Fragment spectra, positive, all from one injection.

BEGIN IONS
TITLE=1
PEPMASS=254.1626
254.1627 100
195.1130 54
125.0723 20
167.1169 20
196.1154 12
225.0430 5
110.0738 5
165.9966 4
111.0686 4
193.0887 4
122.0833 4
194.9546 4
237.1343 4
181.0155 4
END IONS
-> Best ion formula, uncertain: C11H20N5O2+. A better scan would help confirm this. Eluted at 1.2 min.
Structure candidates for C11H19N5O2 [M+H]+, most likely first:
Verpacamide A, NC(N)=NCCCC1NC(=O)C2CCCN2C1=O: 0.24
none of these: 0.76
Fragment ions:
125.0723 C6H9N2O+ loss of C5H11N3O
167.1169 C7H13N5+•
254.1627 precursor

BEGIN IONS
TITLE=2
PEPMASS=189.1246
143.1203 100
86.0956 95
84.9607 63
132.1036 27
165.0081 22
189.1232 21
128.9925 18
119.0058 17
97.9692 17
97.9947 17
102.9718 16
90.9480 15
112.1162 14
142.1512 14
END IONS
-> C8H17N2O3+; most likely C8H16N2O3 as [M+H]+. No structure assigned. Some main peaks are unassigned, so the spectrum may be mixed. Eluted at 1.2 min.

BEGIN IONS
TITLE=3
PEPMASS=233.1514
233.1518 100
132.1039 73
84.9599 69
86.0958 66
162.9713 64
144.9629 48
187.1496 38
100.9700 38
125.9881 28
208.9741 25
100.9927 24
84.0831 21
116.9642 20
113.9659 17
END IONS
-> The ion is C10H21N2O4+. A better scan would help confirm this. Some main peaks are unassigned, so the spectrum may be mixed. Eluted at 1.2 min.

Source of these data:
Sample origin: Homo sapiens
Acquired on: maXis
Preparation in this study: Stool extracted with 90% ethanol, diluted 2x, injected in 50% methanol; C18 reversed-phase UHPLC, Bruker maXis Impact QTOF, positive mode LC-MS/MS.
Sample: extract: 90% ethanol; treatment: antibiotic use: Never; clinical group: rotavirus vaccine responder; material: stool; cesarean delivery: No
Data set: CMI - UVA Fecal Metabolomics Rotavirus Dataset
